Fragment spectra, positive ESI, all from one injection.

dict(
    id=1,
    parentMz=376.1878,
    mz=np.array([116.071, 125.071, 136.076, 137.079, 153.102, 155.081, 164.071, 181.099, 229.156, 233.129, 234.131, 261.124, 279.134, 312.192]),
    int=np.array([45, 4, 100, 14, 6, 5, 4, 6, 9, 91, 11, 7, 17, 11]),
    ann=["C5H10NO2+", "C6H9N2O+", "C8H10NO+", "", "C8H13N2O+", "C7H11N2O2+", "C9H10NO2+", "C9H13N2O2+ loss of C10H13NO3", "C11H21N2O3+ loss of C8H5NO2", "C13H17N2O2+ loss of C6H9NO3", "", "C14H17N2O3+ loss of C5H9NO2", "C14H19N2O4+ loss of C5H7NO", ""]
)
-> [M+H]+ of C19H25N3O5; a weak lead is Pro-Tyr-Pro, O=C(NC(Cc1ccc(O)cc1)C(=O)N1CCCC1C(=O)O)C1CCCN1 or something close to it. Confidence 0.62. Observed at 1.9 min.
Possible structures for C19H25N3O5 [M+H]+ (probability): 62% Pro-Tyr-Pro, O=C(NC(Cc1ccc(O)cc1)C(=O)N1CCCC1C(=O)O)C1CCCN1 | 8% Tyr-Pro-Pro, NC(Cc1ccc(O)cc1)C(=O)N1CCCC1C(=O)N1CCCC1C(=O)O | 30% not listed

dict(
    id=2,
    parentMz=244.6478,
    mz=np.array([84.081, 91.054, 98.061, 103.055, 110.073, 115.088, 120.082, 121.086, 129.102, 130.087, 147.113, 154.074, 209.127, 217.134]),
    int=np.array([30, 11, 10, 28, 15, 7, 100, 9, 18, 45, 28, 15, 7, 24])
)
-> Formula: undetermined. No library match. Observed at 1.9 min.

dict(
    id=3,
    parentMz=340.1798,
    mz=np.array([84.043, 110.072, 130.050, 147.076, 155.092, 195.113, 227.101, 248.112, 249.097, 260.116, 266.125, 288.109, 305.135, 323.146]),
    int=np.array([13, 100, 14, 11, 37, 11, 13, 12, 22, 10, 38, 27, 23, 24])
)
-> Reads as metal adduct ion. Confidence 0.62. Observed at 1.9 min.

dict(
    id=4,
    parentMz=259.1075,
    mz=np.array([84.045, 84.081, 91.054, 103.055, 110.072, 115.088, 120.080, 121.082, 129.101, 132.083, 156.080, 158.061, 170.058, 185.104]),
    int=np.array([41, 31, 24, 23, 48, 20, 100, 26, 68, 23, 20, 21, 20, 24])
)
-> Ion formula probably C14H15N2O3+. Another ion of the same compound would help confirm this. Observed at 1.9 min.

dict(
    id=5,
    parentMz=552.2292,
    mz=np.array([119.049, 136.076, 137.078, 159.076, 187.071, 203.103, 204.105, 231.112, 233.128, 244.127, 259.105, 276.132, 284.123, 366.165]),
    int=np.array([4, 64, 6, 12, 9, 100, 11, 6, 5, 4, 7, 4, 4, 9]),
    ann=["", "C8H10NO+", "", "C6H11N2O3+", "C7H11N2O4+", "C8H15N2O4+", "", "", "C13H17N2O2+", "", "", "", "", ""]
)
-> [M+H]+ of C24H33N5O10; a weak lead is CC(NC(=O)C(N)CC(=O)O)C(=O)NC(Cc1ccc(O)cc1)C(=O)N1CCCC1C(=O)NC(CO)C(=O)O or something close to it. Class: Polypeptides. Confidence 0.53. Observed at 1.9 min.
Possible structures for C24H33N5O10 [M+H]+ (probability): 53% CC(NC(=O)C(N)CC(=O)O)C(=O)NC(Cc1ccc(O)cc1)C(=O)N1CCCC1C(=O)NC(CO)C(=O)O | 47% not listed

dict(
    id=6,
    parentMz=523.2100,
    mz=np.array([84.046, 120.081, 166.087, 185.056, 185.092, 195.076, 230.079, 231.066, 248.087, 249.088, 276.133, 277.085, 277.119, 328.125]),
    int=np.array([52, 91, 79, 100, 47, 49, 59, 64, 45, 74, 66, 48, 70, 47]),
    ann=["C4H6NO+", "C8H10N+", "C9H12NO2+", "", "C8H13N2O3+", "C9H11N2O3+", "", "", "C8H14N3O6+", "", "", "", "", "C12H18N5O6+ loss of C10H13NO3"]
)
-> Ion formula probably C22H31N6O9+. This scan alone may not settle the call. Confidence 0.74. Observed at 2.1 min.
Possible structures for C22H30N6O9 [M+H]+ (probability): 10% NC(=O)CCC(NC(=O)C(CC(=O)O)NC(=O)C(N)CC(N)=O)C(=O)NC(Cc1ccccc1)C(=O)O (in silico) | 90% not listed

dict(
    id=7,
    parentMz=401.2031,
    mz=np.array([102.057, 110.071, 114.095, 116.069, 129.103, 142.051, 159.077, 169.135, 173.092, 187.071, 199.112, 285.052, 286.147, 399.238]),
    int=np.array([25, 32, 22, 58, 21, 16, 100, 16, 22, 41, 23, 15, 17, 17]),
    ann=["", "C5H8N3+", "", "", "C6H13N2O+", "C6H8NO3+", "C6H11N2O3+", "C9H17N2O+", "C7H13N2O3+", "C7H11N2O4+", "C14H15O+", "", "", ""]
)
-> Ion C17H29N4O7+, likely [M+H]+ of C17H28N4O7; structure open. This scan alone may not settle the call. Confidence 0.91. Observed at 2.1 min.

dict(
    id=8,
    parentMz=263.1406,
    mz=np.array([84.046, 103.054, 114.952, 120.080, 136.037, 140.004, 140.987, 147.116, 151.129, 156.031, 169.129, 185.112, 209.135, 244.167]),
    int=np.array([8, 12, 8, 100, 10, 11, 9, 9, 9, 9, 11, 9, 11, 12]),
    ann=["C4H6NO+ loss of C10H13NO2", "C8H7+ loss of C6H12N2O3", "", "C8H10N+ loss of C6H9NO3", "", "", "", "C11H15+ loss of C3H4N2O3", "", "", "", "", "", ""]
)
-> Ion formula probably C14H19N2O3+. Confidence 0.57. Observed at 2.2 min.

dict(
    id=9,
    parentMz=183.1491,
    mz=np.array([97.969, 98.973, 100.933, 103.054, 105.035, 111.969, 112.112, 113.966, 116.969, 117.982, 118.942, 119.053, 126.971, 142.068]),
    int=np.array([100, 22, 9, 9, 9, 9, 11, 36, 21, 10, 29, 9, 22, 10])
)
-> Small ions: 112.112 C7H14N+. Formula: undetermined. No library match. Observed at 2.2 min.

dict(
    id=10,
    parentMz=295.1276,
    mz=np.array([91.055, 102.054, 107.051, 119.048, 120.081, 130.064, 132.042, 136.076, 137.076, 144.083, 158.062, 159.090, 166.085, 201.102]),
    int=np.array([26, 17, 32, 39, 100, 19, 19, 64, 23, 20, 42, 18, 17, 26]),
    ann=["C7H7+", "C4H8NO2+ loss of C10H11NO3", "C7H7O+ loss of C7H12N2O4", "C8H7O+ loss of C6H12N2O4", "C8H10N+ loss of C6H9NO5", "C9H8N+ loss of C5H11NO5", "", "C8H10NO+ loss of C6H9NO4", "", "", "", "", "C9H12NO2+ loss of C5H7NO3", "C12H13N2O+ loss of C2H6O4"]
)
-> Ion formula probably C14H19N2O5+. Confidence 0.66. Observed at 2.2 min.
Possible structures for C14H18N2O5 [M+H]+ (probability): 24% Glutamylphenylalanine, NC(CCC(=O)NC(Cc1ccccc1)C(=O)O)C(=O)O | 4% YHP dipeptide, NC(Cc1ccc(O)cc1)C(=O)N1CC(O)CC1C(=O)O | 72% not listed

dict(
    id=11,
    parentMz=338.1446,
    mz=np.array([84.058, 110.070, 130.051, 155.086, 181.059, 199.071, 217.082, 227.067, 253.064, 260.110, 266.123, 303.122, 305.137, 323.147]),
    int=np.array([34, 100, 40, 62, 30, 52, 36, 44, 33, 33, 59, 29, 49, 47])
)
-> Formula: undetermined. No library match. Observed at 2.2 min.

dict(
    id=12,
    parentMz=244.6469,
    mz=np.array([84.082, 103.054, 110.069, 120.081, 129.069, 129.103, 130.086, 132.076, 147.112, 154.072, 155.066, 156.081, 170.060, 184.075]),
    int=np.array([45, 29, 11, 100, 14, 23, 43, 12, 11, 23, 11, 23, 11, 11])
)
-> Formula: undetermined. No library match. Observed at 2.4 min.

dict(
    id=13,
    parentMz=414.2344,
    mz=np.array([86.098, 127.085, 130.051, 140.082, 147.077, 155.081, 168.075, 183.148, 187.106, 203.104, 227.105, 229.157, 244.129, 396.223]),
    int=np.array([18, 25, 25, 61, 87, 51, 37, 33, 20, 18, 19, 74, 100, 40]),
    ann=["C5H12N+", "", "C5H8NO3+", "C6H10N3O+", "C5H11N2O3+", "C7H11N2O2+", "C7H10N3O2+", "C10H19N2O+", "", "C8H15N2O4+", "", "", "C10H18N3O4+ loss of C8H14N2O2", "C18H30N5O5+ loss of H2O"]
)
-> Ion formula probably C18H32N5O6+. Confidence 0.57. Observed at 2.4 min.

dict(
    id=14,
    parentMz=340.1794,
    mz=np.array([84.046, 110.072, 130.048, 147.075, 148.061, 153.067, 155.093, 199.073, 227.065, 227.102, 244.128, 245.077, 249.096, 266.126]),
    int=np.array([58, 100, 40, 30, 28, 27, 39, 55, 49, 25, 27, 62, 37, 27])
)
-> Small ions: 84.046 C4H6NO+. Commonly read as 84.046 (glutamate or glutamine fragment), though other structures fit. Formula: undetermined. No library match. Observed at 2.4 min.

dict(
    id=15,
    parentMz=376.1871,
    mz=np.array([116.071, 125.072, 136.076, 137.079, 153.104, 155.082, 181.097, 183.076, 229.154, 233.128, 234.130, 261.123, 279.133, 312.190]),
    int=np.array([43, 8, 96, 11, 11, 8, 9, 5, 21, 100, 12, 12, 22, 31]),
    ann=["C5H10NO2+", "C6H9N2O+", "C8H10NO+", "", "C8H13N2O+", "C7H11N2O2+", "C9H13N2O2+ loss of C10H13NO3", "C8H11N2O3+ loss of C11H15NO2", "C11H21N2O3+ loss of C8H5NO2", "C13H17N2O2+ loss of C6H9NO3", "", "C14H17N2O3+ loss of C5H9NO2", "C14H19N2O4+ loss of C5H7NO", ""]
)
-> [M+H]+ of C19H25N3O5; a weak lead is Pro-Tyr-Pro, O=C(NC(Cc1ccc(O)cc1)C(=O)N1CCCC1C(=O)O)C1CCCN1 or something close to it. This scan alone may not settle the call. Confidence 0.51. Observed at 2.4 min.
Possible structures for C19H25N3O5 [M+H]+ (probability): 23% Pro-Tyr-Pro, O=C(NC(Cc1ccc(O)cc1)C(=O)N1CCCC1C(=O)O)C1CCCN1 | 3% Tyr-Pro-Pro, NC(Cc1ccc(O)cc1)C(=O)N1CCCC1C(=O)N1CCCC1C(=O)O | 74% not listed

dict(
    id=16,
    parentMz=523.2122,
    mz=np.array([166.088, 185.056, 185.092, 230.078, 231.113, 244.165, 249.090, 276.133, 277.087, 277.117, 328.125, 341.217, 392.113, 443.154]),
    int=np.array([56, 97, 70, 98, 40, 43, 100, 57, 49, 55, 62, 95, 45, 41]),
    ann=["C9H12NO2+", "", "C8H13N2O3+", "C8H12N3O5+", "C13H15N2O2+", "C11H22N3O3+", "", "", "", "", "C12H18N5O6+ loss of C10H13NO3", "", "", ""]
)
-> Ion C22H31N6O9+, likely [M+H]+ of C22H30N6O9; structure open. Confidence 0.87. Observed at 2.5 min.
Possible structures for C22H30N6O9 [M+H]+ (probability): 20% NC(=O)CCC(NC(=O)C(CC(=O)O)NC(=O)C(N)CC(N)=O)C(=O)NC(Cc1ccccc1)C(=O)O (in silico) | 80% not listed

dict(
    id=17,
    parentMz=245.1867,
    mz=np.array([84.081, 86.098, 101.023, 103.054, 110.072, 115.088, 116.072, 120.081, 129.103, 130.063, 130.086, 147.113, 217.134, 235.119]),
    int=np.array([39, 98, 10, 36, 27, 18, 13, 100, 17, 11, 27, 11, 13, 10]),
    ann=["C5H10N+ loss of C7H15NO3", "C5H12N+ loss of C7H13NO3", "C4H5O3+ loss of C8H20N2", "C8H7+ loss of C4H18N2O3", "", "C5H11N2O+ loss of C7H14O2", "C5H10NO2+ loss of C7H15NO", "C8H10N+ loss of C4H15NO3", "C6H13N2O+ loss of C6H12O2", "", "C6H12NO2+ loss of C6H13NO", "C6H15N2O2+ loss of C6H10O", "", ""]
)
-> Ion formula probably C12H25N2O3+. This scan alone may not settle the call. Confidence 0.68. Observed at 2.5 min.

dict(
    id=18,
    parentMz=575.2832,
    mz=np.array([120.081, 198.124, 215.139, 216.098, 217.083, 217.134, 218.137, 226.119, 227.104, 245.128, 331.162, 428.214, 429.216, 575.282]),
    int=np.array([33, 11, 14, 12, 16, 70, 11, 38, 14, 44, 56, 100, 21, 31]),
    ann=["C8H10N+", "C9H16N3O2+", "C10H19N2O3+", "C8H14N3O4+", "", "C13H17N2O+", "", "C10H16N3O3+", "", "C14H17N2O2+", "", "", "", "C27H39N6O8+ (precursor)"]
)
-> [M+H]+ of C27H38N6O8; probably NC(=O)CCC(NC(=O)C1CCCN1C(=O)C1CCCN1C(=O)C(N)Cc1ccccc1)C(=O)NC(CO)C(=O)O or a near isomer. Confidence 0.75. Observed at 2.6 min.
Possible structures for C27H38N6O8 [M+H]+ (probability): 75% NC(=O)CCC(NC(=O)C1CCCN1C(=O)C1CCCN1C(=O)C(N)Cc1ccccc1)C(=O)NC(CO)C(=O)O | 25% not listed

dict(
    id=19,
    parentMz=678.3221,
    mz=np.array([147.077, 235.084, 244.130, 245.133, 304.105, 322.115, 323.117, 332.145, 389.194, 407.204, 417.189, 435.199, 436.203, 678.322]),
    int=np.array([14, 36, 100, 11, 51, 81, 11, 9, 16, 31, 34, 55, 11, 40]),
    ann=["C5H11N2O3+", "", "", "", "", "", "", "", "", "", "", "", "", "C29H44N9O10+ (precursor)"]
)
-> Ion formula probably C29H44N9O10+. Confidence 0.61. Observed at 2.7 min.

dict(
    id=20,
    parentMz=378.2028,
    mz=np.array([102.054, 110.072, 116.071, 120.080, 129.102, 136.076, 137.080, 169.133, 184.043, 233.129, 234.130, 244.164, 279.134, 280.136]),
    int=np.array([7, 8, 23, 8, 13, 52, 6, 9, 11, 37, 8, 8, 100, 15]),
    ann=["C4H8NO2+", "C5H8N3+", "C5H10NO2+", "C8H10N+", "C6H13N2O+", "C8H10NO+", "", "C9H17N2O+", "", "C13H17N2O2+ loss of C6H11NO3", "", "C11H22N3O3+ loss of C8H6O2", "C14H19N2O4+ loss of C5H9NO", ""]
)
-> [M+H]+ of C19H27N3O5; a weak lead is Val-Pro-Tyr, CC(C)C(N)C(=O)N1CCCC1C(=O)NC(Cc1ccc(O)cc1)C(=O)O or something close to it. Class: Carboxylic acids and derivatives. Confidence 0.52. Observed at 2.8 min.
Possible structures for C19H27N3O5 [M+H]+ (probability): 52% Val-Pro-Tyr, CC(C)C(N)C(=O)N1CCCC1C(=O)NC(Cc1ccc(O)cc1)C(=O)O | 48% not listed

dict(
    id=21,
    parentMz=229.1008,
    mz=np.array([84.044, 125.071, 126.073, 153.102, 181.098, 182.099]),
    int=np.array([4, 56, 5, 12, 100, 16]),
    ann=["C4H6NO+ loss of C6H11NOS", "C6H9N2O+ loss of C4H8OS", "", "C8H13N2O+ loss of C2H4OS", "C9H13N2O2+ loss of CH4S", ""]
)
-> [M+H]+ of C10H16N2O2S; a weak lead is cyclo(methionylpropyl), CSCCC1NC(=O)C2CCCN2C1=O or something close to it. Confidence 0.59. Observed at 2.9 min.
Possible structures for C10H16N2O2S [M+H]+ (probability): 59% cyclo(methionylpropyl), CSCCC1NC(=O)C2CCCN2C1=O | 41% not listed

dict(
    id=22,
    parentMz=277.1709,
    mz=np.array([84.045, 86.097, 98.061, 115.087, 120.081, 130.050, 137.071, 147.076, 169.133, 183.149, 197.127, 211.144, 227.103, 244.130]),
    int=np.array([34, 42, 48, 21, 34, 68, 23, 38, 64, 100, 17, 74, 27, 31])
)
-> Small ions: 115.087 C5H11N2O+, 86.097 C5H12N+, 84.045 C4H6NO+. Commonly read as 86.097 (leucine or isoleucine immonium), 84.045 (glutamate or glutamine fragment), though other structures fit. Formula: undetermined. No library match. Observed at 3.1 min.

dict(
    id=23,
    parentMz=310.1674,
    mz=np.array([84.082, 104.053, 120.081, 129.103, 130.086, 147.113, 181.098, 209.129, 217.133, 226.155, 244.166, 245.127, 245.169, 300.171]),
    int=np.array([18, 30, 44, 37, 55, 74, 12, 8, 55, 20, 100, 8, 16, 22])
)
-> Small ions: 84.082 C5H10N+. Commonly read as 84.082 (lysine or pipecolate immonium), though other structures fit. Formula: undetermined. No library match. Observed at 3.1 min.

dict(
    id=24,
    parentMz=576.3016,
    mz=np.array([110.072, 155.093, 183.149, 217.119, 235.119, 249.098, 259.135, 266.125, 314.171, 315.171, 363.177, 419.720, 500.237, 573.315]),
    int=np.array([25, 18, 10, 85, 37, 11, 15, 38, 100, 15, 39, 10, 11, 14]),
    ann=["C5H8N3+", "C6H11N4O+", "C10H19N2O+", "", "", "", "", "", "", "", "", "", "C24H35N3NaO7+ loss of C2H8N2O", ""]
)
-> Ion formula probably C26H43N5NaO8+. Another ion of the same compound would help confirm this. Confidence 0.68. Observed at 3.2 min.

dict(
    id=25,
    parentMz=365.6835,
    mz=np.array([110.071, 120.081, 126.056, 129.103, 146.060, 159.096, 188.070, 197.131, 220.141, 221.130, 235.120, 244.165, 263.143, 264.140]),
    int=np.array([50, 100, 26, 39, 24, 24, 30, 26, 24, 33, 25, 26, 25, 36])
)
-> Formula: undetermined. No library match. Observed at 3.2 min.

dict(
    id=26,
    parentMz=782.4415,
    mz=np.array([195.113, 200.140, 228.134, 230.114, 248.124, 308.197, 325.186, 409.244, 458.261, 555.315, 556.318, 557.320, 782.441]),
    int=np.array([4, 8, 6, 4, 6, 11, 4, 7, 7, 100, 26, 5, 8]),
    ann=["", "C9H18N3O2+", "", "", "", "", "", "", "", "", "", "", "C35H60N9O11+ (precursor)"]
)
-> [M+H]+ of C35H59N9O11; a weak lead is CCC(C)C(NC(=O)C(N)CC(N)=O)C(=O)N1CCCC1C(=O)N1CCCC1C(=O)NC(CC(C)C)C(=O)NC(C(=O)NC(CCC(N)=O)C(=O)O)C(C)O or something close to it. Confidence 0.52. Observed at 3.2 min.
Possible structures for C35H59N9O11 [M+H]+ (probability): 26% CCC(C)C(NC(=O)C(N)CC(N)=O)C(=O)N1CCCC1C(=O)N1CCCC1C(=O)NC(CC(C)C)C(=O)NC(C(=O)NC(CCC(N)=O)C(=O)O)C(C)O | 74% not listed

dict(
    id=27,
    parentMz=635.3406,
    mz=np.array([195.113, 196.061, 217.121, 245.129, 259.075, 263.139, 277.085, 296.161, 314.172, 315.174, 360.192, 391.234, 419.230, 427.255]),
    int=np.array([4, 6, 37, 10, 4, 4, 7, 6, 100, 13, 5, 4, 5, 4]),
    ann=["C10H15N2O2+", "", "", "C14H17N2O2+", "", "", "", "C14H22N3O4+", "", "", "", "", "", ""]
)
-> Ion C30H47N6O9+, likely [M+H]+ of C30H46N6O9; structure open. Confidence 0.76. Observed at 3.3 min.
Possible structures for C30H46N6O9 [M+H]+ (probability): 10% CC(C)CC(NC(=O)C1CCCN1C(=O)C1CCC(=O)N1)C(=O)N1CCCC1C(=O)N1CCCC1C(=O)NC(C(=O)O)C(C)O (in silico) | 3% CCC(C)C(NC(=O)C1CCCN1C(=O)C1CCC(=O)N1)C(=O)N1CCCC1C(=O)N1CCCC1C(=O)NC(C(=O)O)C(C)O (in silico) | 87% not listed

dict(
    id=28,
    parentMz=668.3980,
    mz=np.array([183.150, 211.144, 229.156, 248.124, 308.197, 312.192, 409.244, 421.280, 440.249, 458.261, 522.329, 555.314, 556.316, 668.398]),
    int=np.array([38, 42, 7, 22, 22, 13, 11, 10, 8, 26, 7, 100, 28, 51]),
    ann=["C10H19N2O+", "C11H19N2O2+", "C11H21N2O3+", "", "C16H26N3O3+", "", "", "", "", "", "", "", "", "C31H54N7O9+ (precursor)"]
)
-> [M+H]+ of C31H53N7O9; a weak lead is CCC(C)C(N)C(=O)N1CCCC1C(=O)N1CCCC1C(=O)NC(CC(C)C)C(=O)NC(C(=O)NC(CCC(N)=O)C(=O)O)C(C)O or something close to it. Class: Polypeptides. Confidence 0.52. Observed at 3.3 min.
Possible structures for C31H53N7O9 [M+H]+ (probability): 24% CCC(C)C(N)C(=O)N1CCCC1C(=O)N1CCCC1C(=O)NC(CC(C)C)C(=O)NC(C(=O)NC(CCC(N)=O)C(=O)O)C(C)O | 76% not listed

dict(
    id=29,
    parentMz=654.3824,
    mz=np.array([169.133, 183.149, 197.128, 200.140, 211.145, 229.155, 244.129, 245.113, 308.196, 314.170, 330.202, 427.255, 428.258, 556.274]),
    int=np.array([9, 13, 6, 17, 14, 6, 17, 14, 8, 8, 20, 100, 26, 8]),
    ann=["C9H17N2O+", "C10H19N2O+", "C10H17N2O2+", "C9H18N3O2+", "C11H19N2O2+", "C11H21N2O3+", "", "", "", "", "", "", "", "C23H38N7O9+ loss of C7H14"]
)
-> [M+H]+ of C30H51N7O9; a weak lead is CCC(C)C(NC(=O)C(N)CC(N)=O)C(=O)N1CCCC1C(=O)N1CCCC1C(=O)NC(CC(C)C)C(=O)NC(C(=O)O)C(C)O or something close to it. Confidence 0.52. Observed at 3.3 min.
Possible structures for C30H51N7O9 [M+H]+ (probability): 37% CCC(C)C(NC(=O)C(N)CC(N)=O)C(=O)N1CCCC1C(=O)N1CCCC1C(=O)NC(CC(C)C)C(=O)NC(C(=O)O)C(C)O | 6% CC(C)CC(NC(=O)C1CCCN1C(=O)C1CCCN1C(=O)C(CC(C)C)NC(=O)C(N)CC(N)=O)C(=O)NC(C(=O)O)C(C)O | 57% not listed

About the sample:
Source given for the study: environmental samples
Instrument: maXis
Preparation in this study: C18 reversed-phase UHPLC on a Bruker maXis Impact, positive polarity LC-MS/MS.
Material: bacterial isolate
Setting: cave
Data set: Cave Bacteria Metabolic Profiling
